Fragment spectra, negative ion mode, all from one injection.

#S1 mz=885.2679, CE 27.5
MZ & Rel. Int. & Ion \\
151.0042 & 45 &  \\
183.0452 & 40 & C12H7O2- \\
227.0350 & 264 & C13H7O4- \\
255.0301 & 845 &  \\
256.0352 & 73 &  \\
283.0251 & 640 &  \\
284.0327 & 925 & C15H8O6-• \\
285.0396 & 233 &  \\
430.0901 & 85 &  \\
739.2099 & 1000 & C33H39O19- \\
740.2113 & 163 &  \\
885.2689 & 104 & precursor \\
Identity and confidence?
Likely formula C39H50O23 ([M-H]-, ion C39H49O23-). Class: Flavonoids. (p = 0.99).
Candidates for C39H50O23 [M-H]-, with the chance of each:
- Astrasikokioside I, CC1OC(OCC2OC(Oc3c(-c4ccc(O)cc4)oc4cc(OC5OC(C)C(O)C(O)C5O)cc(O)c4c3=O)C(OC3OC(C)C(O)C(O)C3O)C(O)C2O)C(O)C(O)C1O: 13%
- not listed: 87%

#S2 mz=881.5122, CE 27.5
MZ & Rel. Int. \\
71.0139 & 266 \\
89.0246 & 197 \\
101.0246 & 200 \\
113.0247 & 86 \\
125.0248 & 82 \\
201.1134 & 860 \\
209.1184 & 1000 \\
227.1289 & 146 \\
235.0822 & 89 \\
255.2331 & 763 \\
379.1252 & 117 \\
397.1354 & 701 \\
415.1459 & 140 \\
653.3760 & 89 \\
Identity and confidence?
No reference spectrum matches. No confident formula. Low-mass fragments fit 125.0248 C6H5O3-, 113.0247 C5H5O3-, 101.0246 C4H5O3-, 89.0246 C3H5O3-, 71.0139 C3H3O2-. Often a marker: 89.0246 (lactate); isomers are possible.

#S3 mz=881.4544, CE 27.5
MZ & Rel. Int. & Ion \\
71.0139 & 270 & C3H3O2- \\
72.9931 & 20 & C2HO3- \\
73.0296 & 24 & C3H5O2- \\
75.0088 & 174 & C2H3O3- \\
83.0138 & 50 & C4H3O2- \\
85.0296 & 264 & C4H5O2- \\
87.0088 & 25 & C3H3O3- \\
89.0246 & 73 & C3H5O3- \\
95.0140 & 50 & C5H3O2- \\
99.0089 & 163 & C4H3O3- \\
101.0246 & 22 & C4H5O3- \\
113.0246 & 175 & C5H5O3- \\
157.0143 & 18 & C6H5O5- \\
881.4547 & 1000 & precursor \\
Annotation?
Tentative composition C45H69O17-. (p = 0.61).

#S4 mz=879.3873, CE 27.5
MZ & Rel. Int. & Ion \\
71.0139 & 341 & C3H3O2- \\
73.0296 & 458 & C3H5O2- \\
83.0139 & 107 & C4H3O2- \\
85.0295 & 63 & C4H5O2- \\
89.0246 & 157 & C3H5O3- \\
101.0246 & 418 & C4H5O3- \\
113.0246 & 177 & C5H5O3- \\
119.0348 & 84 & C4H7O4- \\
149.0455 & 65 & C5H9O5- \\
161.0457 & 133 & C6H9O5- \\
207.1034 & 82 & C12H15O3- \\
387.1654 & 1000 &  \\
388.1682 & 87 &  \\
447.2239 & 783 & C21H35O10- \\
Identity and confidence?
Tentative composition C40H63O21-. (p = 0.59).

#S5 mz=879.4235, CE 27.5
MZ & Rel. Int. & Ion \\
71.0139 & 317 & C3H3O2- \\
73.0295 & 226 & C3H5O2- \\
83.0138 & 58 & C4H3O2- \\
85.0296 & 81 & C4H5O2- \\
89.0245 & 183 & C3H5O3- \\
101.0245 & 243 & C4H5O3- \\
113.0246 & 170 & C5H5O3- \\
119.0350 & 78 & C4H7O4- \\
153.0923 & 73 & C9H13O2- \\
161.0457 & 76 & C6H9O5- \\
387.2032 & 274 & C19H31O8- \\
405.2126 & 77 & C19H33O9- \\
447.2236 & 1000 & C21H35O10- \\
448.2276 & 127 &  \\
Identity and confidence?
Tentative composition C41H67O20-. (p = 0.59).

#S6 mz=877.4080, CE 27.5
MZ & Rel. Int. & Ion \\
71.0139 & 485 & C3H3O2- \\
73.0295 & 593 & C3H5O2- \\
83.0140 & 134 & C4H3O2- \\
85.0296 & 79 & C4H5O2- \\
89.0245 & 160 & C3H5O3- \\
101.0246 & 555 & C4H5O3- \\
113.0246 & 212 & C5H5O3- \\
119.0353 & 87 & C4H7O4- \\
149.0456 & 85 & C5H9O5- \\
161.0458 & 175 & C6H9O5- \\
221.0670 & 60 & C8H13O7- \\
387.2046 & 79 &  \\
447.2238 & 1000 & C21H35O10- \\
448.2267 & 130 &  \\
Annotation?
Tentative composition C41H65O20-. (p = 0.65).

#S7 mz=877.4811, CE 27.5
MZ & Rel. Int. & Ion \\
69.0345 & 43 & C4H5O- \\
71.0140 & 146 & C3H3O2- \\
85.0294 & 47 & C4H5O2- \\
89.0244 & 94 & C3H5O3- \\
97.0295 & 51 & C5H5O2- \\
101.0248 & 104 & C4H5O3- \\
113.0249 & 46 & C5H5O3- \\
179.1080 & 65 & C11H15O2- \\
197.1186 & 348 & C11H17O3- \\
209.1186 & 130 & C12H17O3- \\
255.2332 & 397 & C16H31O2- \\
269.2489 & 48 & C17H33O2- \\
397.1346 & 66 & C15H25O12- \\
877.4816 & 1000 & precursor \\
Identity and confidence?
Tentative composition C43H73O18-. (p = 0.59).

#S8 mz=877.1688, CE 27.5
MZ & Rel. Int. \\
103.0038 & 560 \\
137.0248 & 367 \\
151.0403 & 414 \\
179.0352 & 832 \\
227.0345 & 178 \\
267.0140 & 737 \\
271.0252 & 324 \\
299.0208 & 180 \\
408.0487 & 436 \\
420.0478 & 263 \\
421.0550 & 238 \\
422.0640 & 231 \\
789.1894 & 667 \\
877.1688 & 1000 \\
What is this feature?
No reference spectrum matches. No confident formula. Low-mass fragments fit 103.0038 C3H3O4-.

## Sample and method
Study organism: Amorpha fruticosa
Mass spectrometer: Q Exactive
Title: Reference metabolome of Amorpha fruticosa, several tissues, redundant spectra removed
